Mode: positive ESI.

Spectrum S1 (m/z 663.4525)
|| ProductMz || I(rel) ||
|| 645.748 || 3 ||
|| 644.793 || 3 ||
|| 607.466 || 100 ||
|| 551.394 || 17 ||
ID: Likely Tris(2,4-di-tert-butylphenyl)phosphate, CC(C)(C)c1ccc(OP(=O)(Oc2ccc(C(C)(C)C)cc2C(C)(C)C)Oc2ccc(C(C)(C)C)cc2C(C)(C)C)c(C(C)(C)C)c1 (C42H63O4P, [M+H]+). This scan alone may not settle the call. Estimated probability 0.74. Elutes at 4053 s.
Ranked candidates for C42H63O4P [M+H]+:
  74% Tris(2,4-di-tert-butylphenyl)phosphate, CC(C)(C)c1ccc(OP(=O)(Oc2ccc(C(C)(C)C)cc2C(C)(C)C)Oc2ccc(C(C)(C)C)cc2C(C)(C)C)c(C(C)(C)C)c1
  4% tris(3,5-ditert-butylphenyl) phosphate, CC(C)(C)c1cc(OP(=O)(Oc2cc(C(C)(C)C)cc(C(C)(C)C)c2)Oc2cc(C(C)(C)C)cc(C(C)(C)C)c2)cc(C(C)(C)C)c1
  22% something else

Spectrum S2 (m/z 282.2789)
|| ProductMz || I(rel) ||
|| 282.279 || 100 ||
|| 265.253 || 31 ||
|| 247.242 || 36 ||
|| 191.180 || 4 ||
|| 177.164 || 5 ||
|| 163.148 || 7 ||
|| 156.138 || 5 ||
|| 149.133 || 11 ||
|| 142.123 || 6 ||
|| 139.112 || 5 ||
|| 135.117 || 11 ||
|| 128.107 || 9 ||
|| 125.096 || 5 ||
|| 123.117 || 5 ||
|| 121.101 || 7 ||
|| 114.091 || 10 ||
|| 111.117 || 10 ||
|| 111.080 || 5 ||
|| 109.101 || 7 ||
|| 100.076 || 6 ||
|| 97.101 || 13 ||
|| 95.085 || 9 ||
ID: Tentatively the lipid FA 18:1 amide (C18H35NO, [M+H]+). Estimated probability 0.61. Elutes at 4003 s.
Peaks:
  95.085: C7H11+
  97.101: C7H13+
  100.076: C5H10NO+
  109.101: C8H13+
  111.080: C7H11O+
  111.117: C8H15+
  114.091: C6H12NO+
  121.101: C9H13+
  123.117: C9H15+
  125.096: C8H13O+
  128.107: C7H14NO+
  135.117: C10H15+
  139.112: C9H15O+
  142.123: C8H16NO+
  149.133: C11H17+
  156.138: C9H18NO+
  247.242: C18H31+ (loss of H2O + NH3)
  265.253: C18H33O+ (loss of NH3)
  282.279: C18H36NO+ precursor

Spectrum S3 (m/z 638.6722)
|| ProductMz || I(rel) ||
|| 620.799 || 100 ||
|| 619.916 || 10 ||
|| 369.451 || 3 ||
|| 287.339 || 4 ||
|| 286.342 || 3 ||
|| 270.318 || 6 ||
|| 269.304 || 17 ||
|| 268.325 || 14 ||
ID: The ion is C42H86NO2+. What was isolated is the M+2 isotope of that ion. Elutes at 4024 s.

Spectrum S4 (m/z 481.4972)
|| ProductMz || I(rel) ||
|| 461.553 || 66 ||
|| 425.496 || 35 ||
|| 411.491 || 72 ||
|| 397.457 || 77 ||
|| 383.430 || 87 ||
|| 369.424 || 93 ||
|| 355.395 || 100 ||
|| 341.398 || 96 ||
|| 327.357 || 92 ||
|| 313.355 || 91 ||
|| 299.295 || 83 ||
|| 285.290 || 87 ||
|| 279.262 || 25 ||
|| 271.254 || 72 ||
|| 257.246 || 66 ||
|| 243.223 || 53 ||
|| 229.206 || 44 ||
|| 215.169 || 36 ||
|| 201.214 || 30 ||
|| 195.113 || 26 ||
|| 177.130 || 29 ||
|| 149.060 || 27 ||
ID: Tentative composition C32H65O2+. This scan alone may not settle the call. Some main peaks are unassigned, so the spectrum may be mixed. Elutes at 4045 s.

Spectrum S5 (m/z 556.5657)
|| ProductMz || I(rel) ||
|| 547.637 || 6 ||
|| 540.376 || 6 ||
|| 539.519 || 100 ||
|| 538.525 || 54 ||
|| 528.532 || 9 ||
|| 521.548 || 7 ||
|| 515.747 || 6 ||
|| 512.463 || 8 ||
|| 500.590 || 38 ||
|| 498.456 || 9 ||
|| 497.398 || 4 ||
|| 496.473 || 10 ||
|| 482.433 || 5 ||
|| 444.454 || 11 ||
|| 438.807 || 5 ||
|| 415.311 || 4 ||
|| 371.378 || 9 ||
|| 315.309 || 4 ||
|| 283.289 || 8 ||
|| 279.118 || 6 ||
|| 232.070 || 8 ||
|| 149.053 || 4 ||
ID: Tentative composition C35H74NO3+. Some main peaks are unassigned, so the spectrum may be mixed. Elutes at 4006 s.

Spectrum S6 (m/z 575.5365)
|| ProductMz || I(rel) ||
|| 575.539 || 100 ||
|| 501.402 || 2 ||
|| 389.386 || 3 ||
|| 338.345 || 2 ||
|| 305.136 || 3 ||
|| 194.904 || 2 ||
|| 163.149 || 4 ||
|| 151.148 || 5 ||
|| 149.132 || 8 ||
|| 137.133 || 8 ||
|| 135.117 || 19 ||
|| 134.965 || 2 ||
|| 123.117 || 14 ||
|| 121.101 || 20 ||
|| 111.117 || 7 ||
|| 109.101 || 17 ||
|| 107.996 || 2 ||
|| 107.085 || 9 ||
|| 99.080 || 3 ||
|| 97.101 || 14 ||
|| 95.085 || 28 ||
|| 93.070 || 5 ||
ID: Tentative composition C36H72NaO3+. This ion alone may not settle the call. Estimated probability 0.74. Elutes at 4046 s.
Peaks:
  93.070: C7H9+
  95.085: C7H11+
  97.101: C7H13+
  99.080: C6H11O+
  107.085: C8H11+
  109.101: C8H13+
  111.117: C8H15+
  121.101: C9H13+
  123.117: C9H15+
  135.117: C10H15+
  137.133: C10H17+
  149.132: C11H17+
  151.148: C11H19+
  163.149: C12H19+
  575.539: C36H72NaO3+ precursor

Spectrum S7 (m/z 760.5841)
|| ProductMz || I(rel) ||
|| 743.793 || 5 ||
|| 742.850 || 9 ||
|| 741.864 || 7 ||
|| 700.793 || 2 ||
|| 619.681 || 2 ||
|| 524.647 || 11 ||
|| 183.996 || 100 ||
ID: The ion is C42H83NO8P+. This scan alone may not settle the call. Elutes at 4059 s.

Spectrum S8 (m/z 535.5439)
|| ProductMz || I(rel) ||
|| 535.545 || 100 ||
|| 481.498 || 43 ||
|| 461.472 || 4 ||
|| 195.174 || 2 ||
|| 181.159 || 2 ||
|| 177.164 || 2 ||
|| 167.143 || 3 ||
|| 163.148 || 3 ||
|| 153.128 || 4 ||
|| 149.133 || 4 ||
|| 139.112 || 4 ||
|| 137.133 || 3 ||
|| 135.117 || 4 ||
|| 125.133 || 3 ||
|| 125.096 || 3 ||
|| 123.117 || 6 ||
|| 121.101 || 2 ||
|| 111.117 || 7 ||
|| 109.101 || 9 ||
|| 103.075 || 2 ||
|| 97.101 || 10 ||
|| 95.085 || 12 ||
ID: Likely inorganic or metal-containing ion. This scan alone may not settle the call. Estimated probability 0.77. Elutes at 4043 s.

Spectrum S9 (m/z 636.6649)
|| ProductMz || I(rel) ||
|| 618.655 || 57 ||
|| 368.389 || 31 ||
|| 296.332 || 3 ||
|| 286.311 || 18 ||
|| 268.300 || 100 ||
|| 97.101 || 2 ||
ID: [M+H]+ of C42H85NO2; a weak lead is N-[(2S,3R)-3-hydroxyoctadecan-2-yl]tetracosanamide, CCCCCCCCCCCCCCCCCCCCCCCC(=O)NC(C)C(O)CCCCCCCCCCCCCCC or something close to it. Estimated probability 0.53. Elutes at 4019 s.
Peaks:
  268.300: C18H38N+
  286.311: C18H40NO+
  368.389: C24H50NO+
  618.655: C42H84NO+ (loss of H2O)
Ranked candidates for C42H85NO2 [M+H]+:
  53% N-[(2S,3R)-3-hydroxyoctadecan-2-yl]tetracosanamide, CCCCCCCCCCCCCCCCCCCCCCCC(=O)NC(C)C(O)CCCCCCCCCCCCCCC
  5% N-(1-hydroxyoctadecan-2-yl)tetracosanamide, CCCCCCCCCCCCCCCCCCCCCCCC(=O)NC(CO)CCCCCCCCCCCCCCCC
  42% something else

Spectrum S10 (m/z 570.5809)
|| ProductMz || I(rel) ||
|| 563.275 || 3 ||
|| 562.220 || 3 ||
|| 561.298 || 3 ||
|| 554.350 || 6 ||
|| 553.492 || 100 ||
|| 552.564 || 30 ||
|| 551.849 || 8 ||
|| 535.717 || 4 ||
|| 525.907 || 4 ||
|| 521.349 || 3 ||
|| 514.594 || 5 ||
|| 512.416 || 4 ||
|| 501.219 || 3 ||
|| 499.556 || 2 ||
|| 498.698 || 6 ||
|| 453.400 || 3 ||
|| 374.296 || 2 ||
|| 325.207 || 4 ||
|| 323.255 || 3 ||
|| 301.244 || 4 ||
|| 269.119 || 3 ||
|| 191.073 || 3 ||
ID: The ion is C36H76NO3+. This scan alone may not settle the call. Elutes at 4046 s.

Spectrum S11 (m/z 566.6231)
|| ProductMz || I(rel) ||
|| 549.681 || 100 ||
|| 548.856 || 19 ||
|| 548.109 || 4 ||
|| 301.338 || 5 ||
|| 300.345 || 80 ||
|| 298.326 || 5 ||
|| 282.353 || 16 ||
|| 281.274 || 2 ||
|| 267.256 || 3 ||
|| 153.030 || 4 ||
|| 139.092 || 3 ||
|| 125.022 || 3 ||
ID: Tentative composition C38H80NO+. This scan alone may not settle the call. Some main peaks are unassigned, so the spectrum may be mixed. Elutes at 4038 s.

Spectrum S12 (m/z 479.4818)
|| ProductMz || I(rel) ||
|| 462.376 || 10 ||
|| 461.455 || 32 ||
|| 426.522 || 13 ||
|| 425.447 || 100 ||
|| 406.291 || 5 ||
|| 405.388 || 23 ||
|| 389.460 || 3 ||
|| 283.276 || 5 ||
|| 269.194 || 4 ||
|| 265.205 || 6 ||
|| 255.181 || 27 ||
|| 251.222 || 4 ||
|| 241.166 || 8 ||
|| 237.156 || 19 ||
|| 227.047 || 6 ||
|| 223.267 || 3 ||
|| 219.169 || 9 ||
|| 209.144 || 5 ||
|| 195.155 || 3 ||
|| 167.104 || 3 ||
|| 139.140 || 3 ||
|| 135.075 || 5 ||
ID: Tentative composition C32H63O2+. This scan alone may not settle the call. Elutes at 4035 s.

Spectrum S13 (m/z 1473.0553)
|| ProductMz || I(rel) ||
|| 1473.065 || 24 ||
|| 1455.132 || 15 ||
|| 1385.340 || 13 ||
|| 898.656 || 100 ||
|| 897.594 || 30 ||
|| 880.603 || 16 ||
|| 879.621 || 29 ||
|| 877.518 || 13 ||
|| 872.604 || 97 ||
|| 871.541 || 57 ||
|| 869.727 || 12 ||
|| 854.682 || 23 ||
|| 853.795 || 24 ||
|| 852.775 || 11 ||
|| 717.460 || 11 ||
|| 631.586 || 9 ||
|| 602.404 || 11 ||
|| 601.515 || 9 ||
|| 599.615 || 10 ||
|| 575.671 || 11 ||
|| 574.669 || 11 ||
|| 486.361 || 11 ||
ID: Tentative composition C81H152NO17P2+. This scan alone may not settle the call. Some main peaks are unassigned, so the spectrum may be mixed. Elutes at 4008 s.

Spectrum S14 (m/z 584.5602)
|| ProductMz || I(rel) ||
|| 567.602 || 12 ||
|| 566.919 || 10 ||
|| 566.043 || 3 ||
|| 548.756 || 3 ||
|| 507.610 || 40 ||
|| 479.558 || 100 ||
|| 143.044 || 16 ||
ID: Tentative composition C36H74NO4+. This scan alone may not settle the call. Elutes at 4030 s.

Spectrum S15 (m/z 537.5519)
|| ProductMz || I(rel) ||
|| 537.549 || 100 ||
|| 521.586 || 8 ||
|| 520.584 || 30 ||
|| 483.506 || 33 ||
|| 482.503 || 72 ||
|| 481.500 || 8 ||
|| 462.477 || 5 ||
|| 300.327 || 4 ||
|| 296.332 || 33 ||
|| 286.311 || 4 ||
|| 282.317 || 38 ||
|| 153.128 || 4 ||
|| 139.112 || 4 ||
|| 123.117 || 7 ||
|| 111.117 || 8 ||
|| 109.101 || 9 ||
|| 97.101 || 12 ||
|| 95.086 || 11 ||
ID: Low-mass fragments fit 153.128 C10H17O+, 139.112 C9H15O+, 123.117 C9H15+, 111.117 C8H15+, 109.101 C8H13+, 97.101 C7H13+, 95.086 C7H11+. No confident formula. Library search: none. Elutes at 4051 s.

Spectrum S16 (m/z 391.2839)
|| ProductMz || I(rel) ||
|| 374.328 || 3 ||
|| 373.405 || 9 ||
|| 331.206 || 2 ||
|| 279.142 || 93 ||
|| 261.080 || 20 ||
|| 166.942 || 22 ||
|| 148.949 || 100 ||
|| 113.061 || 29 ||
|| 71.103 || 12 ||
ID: Tentative composition C24H39O4+. This scan alone may not settle the call. Some main peaks are unassigned, so the spectrum may be mixed. Elutes at 4029 s.

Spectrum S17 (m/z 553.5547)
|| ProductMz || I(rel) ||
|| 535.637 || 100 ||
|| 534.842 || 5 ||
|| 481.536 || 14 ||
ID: Likely inorganic or metal-containing ion. Estimated probability 0.65. Elutes at 4045 s.

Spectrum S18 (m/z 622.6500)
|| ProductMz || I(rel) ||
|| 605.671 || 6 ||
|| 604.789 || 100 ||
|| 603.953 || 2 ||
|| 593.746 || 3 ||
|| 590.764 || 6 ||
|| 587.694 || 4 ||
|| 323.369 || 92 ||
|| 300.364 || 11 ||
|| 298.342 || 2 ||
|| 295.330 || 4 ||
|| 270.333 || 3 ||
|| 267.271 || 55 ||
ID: Tentative composition C41H84NO2+. This scan alone may not settle the call. Some main peaks are unassigned, so the spectrum may be mixed. Elutes at 4041 s.

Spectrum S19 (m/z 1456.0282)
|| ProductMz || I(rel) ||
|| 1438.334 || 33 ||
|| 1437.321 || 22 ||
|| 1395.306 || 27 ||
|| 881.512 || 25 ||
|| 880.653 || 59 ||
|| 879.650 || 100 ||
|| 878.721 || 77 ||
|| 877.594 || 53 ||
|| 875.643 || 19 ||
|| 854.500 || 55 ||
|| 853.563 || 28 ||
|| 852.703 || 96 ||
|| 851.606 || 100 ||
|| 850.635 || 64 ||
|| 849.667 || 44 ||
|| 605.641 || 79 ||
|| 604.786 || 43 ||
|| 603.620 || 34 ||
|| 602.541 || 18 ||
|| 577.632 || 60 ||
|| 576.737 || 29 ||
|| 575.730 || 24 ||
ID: Tentative composition C81H149O17P2+. This ion alone may not settle the call. Some main peaks are unassigned, so the spectrum may be mixed. Elutes at 4017 s.

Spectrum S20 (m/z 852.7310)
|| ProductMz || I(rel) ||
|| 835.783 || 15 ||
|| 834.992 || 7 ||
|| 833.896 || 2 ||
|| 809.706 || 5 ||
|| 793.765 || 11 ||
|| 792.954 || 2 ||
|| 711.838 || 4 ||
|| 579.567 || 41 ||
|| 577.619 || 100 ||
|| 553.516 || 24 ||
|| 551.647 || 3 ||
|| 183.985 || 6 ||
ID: Tentative composition C51H98NO8+. This scan alone may not settle the call. Elutes at 4022 s.

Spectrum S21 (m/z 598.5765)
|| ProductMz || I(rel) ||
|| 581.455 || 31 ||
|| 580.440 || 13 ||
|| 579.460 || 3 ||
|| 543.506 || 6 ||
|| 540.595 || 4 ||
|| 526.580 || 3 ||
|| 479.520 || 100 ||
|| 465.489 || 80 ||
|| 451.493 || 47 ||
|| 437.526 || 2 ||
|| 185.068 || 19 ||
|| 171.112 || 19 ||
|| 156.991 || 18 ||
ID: Tentative composition C37H76NO4+. Estimated probability 0.74. Elutes at 4061 s.
Peaks:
  479.520: C33H67O+

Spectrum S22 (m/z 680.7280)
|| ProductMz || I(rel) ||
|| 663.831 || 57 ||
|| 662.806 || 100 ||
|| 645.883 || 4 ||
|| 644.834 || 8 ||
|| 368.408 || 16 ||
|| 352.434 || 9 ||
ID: Likely inorganic or metal-containing ion. Estimated probability 0.65. Elutes at 4025 s.

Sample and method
Organism or sample type: Homo sapiens
Acquired on: LTQ Orbitrap Velos
Study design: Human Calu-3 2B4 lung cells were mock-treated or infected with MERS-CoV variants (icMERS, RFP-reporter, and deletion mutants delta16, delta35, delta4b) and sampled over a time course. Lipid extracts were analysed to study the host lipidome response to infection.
Sample: material: Calu-3 2B4 cells; treatment: icMERS-CoV infection; time: 18 hours; method: lipidomics, positive mode
Study: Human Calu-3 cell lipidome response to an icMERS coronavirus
